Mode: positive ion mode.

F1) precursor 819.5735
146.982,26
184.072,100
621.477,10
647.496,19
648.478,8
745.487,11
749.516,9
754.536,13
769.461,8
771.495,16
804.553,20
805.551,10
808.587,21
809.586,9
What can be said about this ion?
Ion formula probably C47H81NO8P+. Elutes at 630 s.

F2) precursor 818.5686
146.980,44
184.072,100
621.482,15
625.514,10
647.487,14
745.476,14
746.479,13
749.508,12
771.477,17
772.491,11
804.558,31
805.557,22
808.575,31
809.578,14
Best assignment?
C47H81NO8P+; most likely C47H82NO9P as [M+H-H2O]+. No structure assigned. Confidence 0.76. Elutes at 632 s.
Annotated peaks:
m/z 804.558 C46H79NO8P+ loss of CH2
m/z 749.508 C43H74O8P+ loss of C4H7N
m/z 746.479 C42H69NO8P+ loss of C5H12
m/z 745.476 C43H70O8P+ loss of C4H11N

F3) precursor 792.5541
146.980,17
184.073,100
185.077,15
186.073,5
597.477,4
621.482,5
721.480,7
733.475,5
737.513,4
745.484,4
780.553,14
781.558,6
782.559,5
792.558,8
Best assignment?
Ion formula probably C45H79NO8P+. Elutes at 642 s.
Annotated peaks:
m/z 792.558 C45H79NO8P+ precursor
m/z 733.475 C42H70O8P+ loss of C3H9N
m/z 721.480 C41H70O8P+ loss of C4H9N

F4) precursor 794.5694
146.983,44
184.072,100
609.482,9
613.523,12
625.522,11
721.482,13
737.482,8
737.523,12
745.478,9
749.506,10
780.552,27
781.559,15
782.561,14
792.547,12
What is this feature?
C45H81NO8P+; most likely C45H80NO8P as [M+H]+. No structure assigned. Confidence 0.76. Elutes at 646 s.
Annotated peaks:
m/z 780.552 C44H79NO8P+ loss of CH2
m/z 749.506 C43H74O8P+ loss of C2H7N
m/z 721.482 C41H70O8P+ loss of C4H11N
m/z 625.522 C41H69O4+
m/z 613.523 C40H69O4+
m/z 146.983 C4H4O4P+

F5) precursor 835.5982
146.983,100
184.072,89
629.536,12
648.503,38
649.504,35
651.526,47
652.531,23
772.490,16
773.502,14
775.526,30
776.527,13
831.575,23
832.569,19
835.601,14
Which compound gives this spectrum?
A weak lead: PC 40:6, C48H84NO8P, [M+H]+. The selected precursor is its M+1 isotope peak. Confidence 0.58. Elutes at 653 s.

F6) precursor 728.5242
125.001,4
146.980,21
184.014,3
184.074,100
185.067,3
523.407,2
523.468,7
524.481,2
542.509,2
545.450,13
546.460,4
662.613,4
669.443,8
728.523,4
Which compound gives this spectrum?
Ion formula probably C38H76NNaO8P+. Likely class: Glycerophospholipids. Confidence 0.87. Elutes at 658 s.
Annotated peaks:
m/z 728.523 C38H76NNaO8P+ precursor
m/z 669.443 C35H67NaO8P+ loss of C3H9N
m/z 146.980 C2H5NaO4P+

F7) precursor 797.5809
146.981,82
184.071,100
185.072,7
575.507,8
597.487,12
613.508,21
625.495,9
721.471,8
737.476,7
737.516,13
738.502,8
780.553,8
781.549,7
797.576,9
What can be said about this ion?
Ion formula probably C45H83NO8P+. Elutes at 668 s.

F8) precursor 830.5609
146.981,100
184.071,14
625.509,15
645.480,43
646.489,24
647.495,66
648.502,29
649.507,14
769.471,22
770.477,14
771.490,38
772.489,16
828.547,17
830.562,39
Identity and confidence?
Ion formula probably C46H82NNaO8P+. Confidence 0.63. Elutes at 668 s.
Annotated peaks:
m/z 830.562 C46H82NNaO8P+ precursor
m/z 772.489 C42H72NNaO8P+ loss of C4H10
m/z 771.490 C43H73NaO8P+ loss of C3H9N
m/z 146.981 C2H5NaO4P+

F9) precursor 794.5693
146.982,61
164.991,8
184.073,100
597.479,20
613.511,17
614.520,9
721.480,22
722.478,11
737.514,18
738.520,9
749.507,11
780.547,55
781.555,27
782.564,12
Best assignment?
Ion formula probably C45H81NO8P+. Confidence 0.70. Elutes at 677 s.
Annotated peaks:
m/z 780.547 C44H79NO8P+ loss of CH2
m/z 749.507 C43H74O8P+ loss of C2H7N
m/z 737.514 C42H74O8P+ loss of C3H7N
m/z 722.478 C40H69NO8P+ loss of C5H12
m/z 721.480 C41H70O8P+ loss of C4H11N
m/z 614.520 C36H73NO4P+

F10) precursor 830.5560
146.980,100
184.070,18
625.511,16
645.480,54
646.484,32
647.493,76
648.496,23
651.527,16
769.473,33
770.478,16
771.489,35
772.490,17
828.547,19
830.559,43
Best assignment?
Ion formula probably C46H82NNaO8P+. Confidence 0.63. Elutes at 700 s.
Annotated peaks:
m/z 830.559 C46H82NNaO8P+ precursor
m/z 771.489 C43H73NaO8P+ loss of C3H9N
m/z 146.980 C2H5NaO4P+

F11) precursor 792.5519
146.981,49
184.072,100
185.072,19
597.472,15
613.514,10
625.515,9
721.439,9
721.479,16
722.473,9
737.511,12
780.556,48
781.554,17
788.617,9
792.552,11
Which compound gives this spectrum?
Ion formula probably C45H79NO8P+. Elutes at 707 s.
Annotated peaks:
m/z 792.552 C45H79NO8P+ precursor
m/z 737.511 C42H74O8P+ loss of C3H5N
m/z 722.473 C40H69NO8P+ loss of C5H10
m/z 721.479 C41H70O8P+ loss of C4H9N

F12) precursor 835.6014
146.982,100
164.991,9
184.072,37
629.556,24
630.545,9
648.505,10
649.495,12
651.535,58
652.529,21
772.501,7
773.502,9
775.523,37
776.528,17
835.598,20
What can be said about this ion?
Ion formula probably C48H85NO8P+. The selected precursor is its M+1 isotope peak. Confidence 0.69. Elutes at 710 s.

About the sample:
Source given for the study: animalia
Mass spectrometer: maXis
Preparation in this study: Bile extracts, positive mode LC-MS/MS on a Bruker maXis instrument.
Method: positive mode LC-MS/MS, maXis
Material: bile
Data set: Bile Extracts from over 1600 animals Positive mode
Keywords: Bile Acids, Animals, Bile Salts
MassIVE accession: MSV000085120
